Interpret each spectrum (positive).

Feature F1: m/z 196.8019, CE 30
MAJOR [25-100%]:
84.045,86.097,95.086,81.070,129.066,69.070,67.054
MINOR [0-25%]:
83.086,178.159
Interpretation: No confident formula. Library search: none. The spectrum may be mixed. Retention 3.0 min.

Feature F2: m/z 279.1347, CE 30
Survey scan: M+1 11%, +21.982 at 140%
MAJOR [25-100%]:
120.081 [C8H10N+],166.087 [C9H12NO2+]
MINOR [0-25%]:
86.060 [C4H8NO+],114.055 [C5H8NO2+],149.023 [C8H5O3+]
Interpretation: Likely 2-(2-acetamidopropanoylamino)-3-phenylpropanoic acid, CC(=O)NC(C)C(=O)NC(Cc1ccccc1)C(=O)O or a close isomer (C14H18N2O4, [M+H]+). Class: Carboxylic acids and derivatives. Estimated probability 0.74. Retention 4.7 min.
Chance of each structure for C14H18N2O4 [M+H]+: 2-(2-acetamidopropanoylamino)-3-phenylpropanoic acid, CC(=O)NC(C)C(=O)NC(Cc1ccccc1)C(=O)O: 74%; something else: 26%

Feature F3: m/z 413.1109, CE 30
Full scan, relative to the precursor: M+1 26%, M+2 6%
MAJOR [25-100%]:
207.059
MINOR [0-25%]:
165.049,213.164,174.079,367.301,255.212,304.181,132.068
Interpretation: The ion at 207.059 would be the monomer if this is a proton-bound dimer. Tentative formulas, best first: C20H21N4O2S2+ (62% of fragment height). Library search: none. Retention 4.7 min.

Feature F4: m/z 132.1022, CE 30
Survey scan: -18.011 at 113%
MAJOR [25-100%]:
132.102 [precursor]
MINOR [0-25%]:
58.066 [C3H8N+ loss of C3H6O2],59.073,101.756,94.619,77.242,89.512
Interpretation: Ion formula C6H14NO2+; adduct and structure open. Estimated probability 1.00. Retention 3.3 min.

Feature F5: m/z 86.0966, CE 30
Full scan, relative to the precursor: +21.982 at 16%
MAJOR [25-100%]:
86.097 [precursor],69.070 [C5H9+ loss of NH3]
MINOR [0-25%]:
56.518
Interpretation: Ion formula C5H12N+; adduct and structure open. A better scan would help confirm this. Estimated probability 0.98. Retention 3.3 min.

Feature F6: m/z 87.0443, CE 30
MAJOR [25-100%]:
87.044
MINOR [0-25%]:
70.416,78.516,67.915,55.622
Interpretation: Ion formula C4H7O2+; adduct and structure open. Possibly formed in the source. Retention 3.3 min.

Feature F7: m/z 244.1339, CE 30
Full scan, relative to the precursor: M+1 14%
MAJOR [25-100%]:
244.134 [precursor]
MINOR [0-25%]:
229.110 [C14H15NO2+•],214.087 [C13H12NO2+ loss of C2H6],226.180,61.031,61.035,163.148
Interpretation: Likely formula C15H17NO2 ([M+H]+, ion C15H18NO2+). Estimated probability 0.71. Retention 3.0 min.
Chance of each structure for C15H17NO2 [M+H]+: 4-methoxy-N-(4-methoxyphenyl)-N-methylaniline, COc1ccc(N(C)c2ccc(OC)cc2)cc1: 17%; 5,8-dimethoxy-1,2,3,4-tetrahydroacridine, COc1ccc(OC)c2nc3c(cc12)CCCC3: 5%; something else: 78%

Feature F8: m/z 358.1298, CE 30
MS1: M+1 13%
MAJOR [25-100%]:
177.055 [C10H9O3+]
MINOR [0-25%]:
145.029 [C9H5O2+],147.044 [C9H7O2+],85.028 [C4H5O2+],86.096
Interpretation: Ion formula probably C19H20NO6+. Estimated probability 0.83. Retention 4.2 min.

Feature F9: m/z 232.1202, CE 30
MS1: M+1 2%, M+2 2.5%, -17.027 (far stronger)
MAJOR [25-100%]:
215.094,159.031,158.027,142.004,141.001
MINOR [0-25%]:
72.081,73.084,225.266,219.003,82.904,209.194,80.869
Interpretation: Losses from the precursor: NH3 to 215.094. Small ions: 72.081 C4H10N+. No confident formula. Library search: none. Retention 4.3 min.

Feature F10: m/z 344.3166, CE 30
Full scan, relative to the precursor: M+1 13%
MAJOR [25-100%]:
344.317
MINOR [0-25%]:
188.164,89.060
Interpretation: Ion formula C20H42NO3+; adduct and structure open. A better scan would help confirm this. Retention 3.3 min.

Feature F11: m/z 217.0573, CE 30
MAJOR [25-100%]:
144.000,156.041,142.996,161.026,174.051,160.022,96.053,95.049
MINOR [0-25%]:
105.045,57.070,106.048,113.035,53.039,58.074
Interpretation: Losses from the precursor: HNCO to 174.051. Small ions: 113.035 C4H5N2O2+, 105.045 C6H5N2+, 95.049 C6H7O+, 53.039 C4H5+. No confident formula. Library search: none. The spectrum may be mixed. Retention 4.0 min.

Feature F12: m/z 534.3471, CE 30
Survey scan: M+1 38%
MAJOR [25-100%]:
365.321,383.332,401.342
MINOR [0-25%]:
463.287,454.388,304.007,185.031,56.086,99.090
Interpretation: Ion formula C27H52NO7S+; adduct and structure open. A better scan would help confirm this. Retention 4.1 min.

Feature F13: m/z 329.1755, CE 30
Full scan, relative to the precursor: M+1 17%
MAJOR [25-100%]:
329.176 [precursor]
MINOR [0-25%]:
147.044 [C9H7O2+],148.048,293.154 [C20H21O2+ loss of 2 H2O],237.127 [C17H17O+ loss of C3H8O3],249.128 [C18H17O+ loss of C2H8O3],213.092 [C14H13O2+],275.144 [C20H19O+ loss of 3 H2O],123.044 [C7H7O2+],311.166 [C20H23O3+ loss of H2O],137.060 [C8H9O2+],251.108 [C17H15O2+ loss of C3H10O2],253.123 [C17H17O2+ loss of C3H8O2],267.138 [C18H19O2+ loss of C2H6O2]
Interpretation: Likely formula C20H24O4 ([M+H]+, ion C20H25O4+). Estimated probability 0.78. Retention 4.7 min.

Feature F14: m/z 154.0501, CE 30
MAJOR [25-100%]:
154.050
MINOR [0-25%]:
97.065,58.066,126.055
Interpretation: Ion formula probably C7H8NO3+. Retention 3.5 min.

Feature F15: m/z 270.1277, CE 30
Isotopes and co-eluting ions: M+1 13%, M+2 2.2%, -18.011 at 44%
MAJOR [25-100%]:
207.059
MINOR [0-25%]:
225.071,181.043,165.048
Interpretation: Tentative formulas, best first: C12H20N3O2S+ (62% of fragment height). The first would be C12H19N3O2S as [M+H]+. Under C12H20N3O2S+: fragment formulas: 225.071 C10H13N2O2S+, 207.059 C10H11N2OS+, 181.043 C8H9N2OS+. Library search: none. Retention 4.7 min.

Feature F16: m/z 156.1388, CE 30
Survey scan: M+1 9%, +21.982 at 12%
MAJOR [25-100%]:
156.139 [precursor]
MINOR [0-25%]:
138.128 [C9H16N+ loss of H2O],69.070 [C5H9+ loss of C4H9NO]
Interpretation: Likely formula C9H17NO ([M+H]+, ion C9H18NO+). Estimated probability 0.81. Retention 4.3 min.

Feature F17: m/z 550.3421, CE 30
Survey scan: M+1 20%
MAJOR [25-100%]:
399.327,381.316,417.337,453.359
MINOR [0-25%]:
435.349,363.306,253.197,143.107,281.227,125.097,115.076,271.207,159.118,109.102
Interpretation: Likely formula C27H48O8S ([M+NH4]+, ion C27H52NO8S+). Retention 4.7 min.

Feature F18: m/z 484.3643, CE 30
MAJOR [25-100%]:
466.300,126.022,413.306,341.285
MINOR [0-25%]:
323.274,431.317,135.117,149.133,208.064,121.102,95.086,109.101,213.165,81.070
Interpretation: Ion formula probably C27H50NO6+. Some main peaks are unassigned, so the spectrum may be mixed. The spectrum may be mixed. Retention 4.5 min.

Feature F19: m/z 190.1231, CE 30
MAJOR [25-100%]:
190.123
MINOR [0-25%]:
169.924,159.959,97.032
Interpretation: Ion formula probably C12H16NO+. Retention 3.0 min.

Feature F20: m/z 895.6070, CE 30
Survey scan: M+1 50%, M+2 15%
MAJOR [25-100%]:
448.307 [C26H42NO5+],309.258 [C23H33+],355.264 [C24H35O2+]
MINOR [0-25%]:
430.296 [C26H40NO4+],337.253 [C24H33O+],373.274 [C24H37O3+],145.102 [C11H13+],412.285 [C26H38NO3+],319.242,149.133
Interpretation: Ion formula probably C52H83N2O10+. Class: Steroids and steroid derivatives. Estimated probability 0.89. Retention 3.9 min.

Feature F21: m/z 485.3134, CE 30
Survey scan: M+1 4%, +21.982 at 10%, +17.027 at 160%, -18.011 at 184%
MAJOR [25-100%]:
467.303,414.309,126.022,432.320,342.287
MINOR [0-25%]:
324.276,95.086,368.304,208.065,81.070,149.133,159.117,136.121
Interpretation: Ion formula C26H46NO5S+; adduct and structure open. The selected precursor is its M+1 isotope peak. Retention 4.6 min.

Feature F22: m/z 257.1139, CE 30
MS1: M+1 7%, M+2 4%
MAJOR [25-100%]:
257.112 [precursor],125.071 [C6H9N2O+]
MINOR [0-25%]:
240.087 [C11H14NO5+ loss of NH3],222.077 [C11H12NO4+ loss of H2O + NH3],180.065,197.092 [C9H13N2O3+ loss of C2H4O2],108.044 [C6H6NO+],97.028 [C5H5O2+],154.086 [C8H12NO2+],229.133,204.065,152.070,194.080
Interpretation: Likely formula C11H16N2O5 ([M+H]+, ion C11H17N2O5+). Estimated probability 0.82. Retention 4.3 min.
Chance of each structure for C11H16N2O5 [M+H]+: 1-(beta-Ribofuranosyl)-1,4-dihydronicotinamide, NC(=O)C1=CN(C2OC(CO)C(O)C2O)C=CC1: 32%; NC(=O)C1=CN(C2(O)COC(CO)C2O)C=CC1: 3%; something else: 65%

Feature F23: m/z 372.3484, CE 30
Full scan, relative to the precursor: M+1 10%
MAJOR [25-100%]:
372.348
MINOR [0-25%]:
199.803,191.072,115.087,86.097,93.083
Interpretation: Ion formula probably C22H46NO3+. Retention 2.8 min.

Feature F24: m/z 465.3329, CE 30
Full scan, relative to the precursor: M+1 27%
MAJOR [25-100%]:
412.286 [C26H38NO3+ loss of 2 H2O + NH3],430.297 [C26H40NO4+ loss of H2O + NH3],337.252
MINOR [0-25%]:
109.101 [C8H13+],158.081 [C7H12NO3+],83.069,81.070 [C6H9+],97.968
Interpretation: Likely formula C26H41NO5 ([M+NH4]+, ion C26H45N2O5+). Class: Steroids and steroid derivatives. Estimated probability 0.87. Retention 3.0 min.

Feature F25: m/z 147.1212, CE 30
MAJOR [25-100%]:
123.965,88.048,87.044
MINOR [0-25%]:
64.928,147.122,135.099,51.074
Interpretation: Ion formula C7H16NO2+; adduct and structure open. The selected precursor is its M+1 isotope peak. The spectrum may be mixed. Retention 3.4 min.

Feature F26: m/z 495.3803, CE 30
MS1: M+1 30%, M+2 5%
MAJOR [25-100%]:
414.301 [C26H40NO3+ loss of C2H11NO2]
MINOR [0-25%]:
432.312 [C26H42NO4+ loss of C2H9NO],339.269,321.258,76.039 [C2H6NO2+],201.164 [C15H21+],215.180 [C16H23+],158.082 [C7H12NO3+],147.117
Interpretation: Likely formula C28H47NO5 ([M+NH4]+, ion C28H51N2O5+). Class: Steroids and steroid derivatives. Estimated probability 0.73. Retention 4.5 min.
Chance of each structure for C28H47NO5 [M+NH4]+: CCOC(=O)CNC(=O)CCC(C)C1CCC2C3CCC4CC(O)CCC4(C)C3CC(O)C12C: 6%; CCOC(=O)CNC(=O)CCC(C)C1CCC2C3C(O)CC4CC(O)CCC4(C)C3CCC12C: 6%; CCOC1CCC2(C)C(C1)CC(O)C1C2CCC2(C)C(C(C)CCC(=O)NCC(=O)O)CCC12 (in silico): 3%; something else: 85%

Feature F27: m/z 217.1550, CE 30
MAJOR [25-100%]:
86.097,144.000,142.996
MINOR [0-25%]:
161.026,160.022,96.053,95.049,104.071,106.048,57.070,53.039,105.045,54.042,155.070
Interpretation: Likely formula C10H20N2O3 ([M+H]+, ion C10H21N2O3+). The spectrum may be mixed. Retention 4.8 min.

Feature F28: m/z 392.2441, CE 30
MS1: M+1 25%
MAJOR [25-100%]:
347.186 [C20H27O5+ loss of C2H7N],311.165 [C20H23O3+ loss of C2H11NO2]
MINOR [0-25%]:
293.153,85.029 [C4H5O2+],283.169,197.180,149.023 [C8H5O3+],265.159 [C19H21O+],329.177,147.081 [C10H11O+],161.060,145.101
Interpretation: Likely formula C22H30O5 ([M+NH4]+, ion C22H34NO5+). Estimated probability 0.70. Retention 4.2 min.

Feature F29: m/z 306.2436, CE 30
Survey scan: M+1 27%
MAJOR [25-100%]:
306.243 [precursor]
MINOR [0-25%]:
91.055 [C7H7+],214.181 [C12H24NO2+ loss of C7H8],80.049 [C5H6N+],58.065 [C3H8N+],288.123,199.938,199.957,239.967,105.997,70.999,273.196
Interpretation: Likely formula C19H32NO2 ([M]+, ion C19H32NO2+). Estimated probability 0.90. Retention 2.7 min.
Chance of each structure for C19H32NO2 [M]+: C[N+](C)(CCCCCCCCCC(=O)O)Cc1ccccc1 (in silico): 22%; something else: 78%

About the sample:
Organism or sample type: Homo sapiens
Acquired on: Thermo Q Exactive Plus Orbitrap
Study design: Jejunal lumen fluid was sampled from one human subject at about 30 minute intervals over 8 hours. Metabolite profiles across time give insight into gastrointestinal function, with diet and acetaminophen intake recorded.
Time: time point 16
Material: jejunum lumen supernatant
Method: HILIC, positive mode
Sample: factor: Time point 16
Dataset: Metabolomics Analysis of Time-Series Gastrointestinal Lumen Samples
